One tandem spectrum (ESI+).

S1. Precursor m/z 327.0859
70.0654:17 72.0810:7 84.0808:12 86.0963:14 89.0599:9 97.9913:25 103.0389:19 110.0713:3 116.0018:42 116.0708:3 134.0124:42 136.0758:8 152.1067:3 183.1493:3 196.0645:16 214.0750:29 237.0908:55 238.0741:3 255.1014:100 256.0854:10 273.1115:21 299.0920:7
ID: Fragments with one fitting formula: 136.0758 C8H10NO+, 103.0389 C4H7O3+, 89.0599 C4H9O2+, 86.0963 C5H12N+, 84.0808 C5H10N+, 72.0810 C4H10N+, 70.0654 C4H8N+. Possible markers: 70.0654 (proline immonium). Elutes at 1.8 min.

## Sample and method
Species: Homo sapiens
Mass spectrometer: Q Exactive
Preparation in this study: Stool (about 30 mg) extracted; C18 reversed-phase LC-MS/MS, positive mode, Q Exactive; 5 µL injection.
Material: feces
Clinical group: inflammatory bowel disease
Method: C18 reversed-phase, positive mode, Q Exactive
Title: SEED - Hyperbaric
Repository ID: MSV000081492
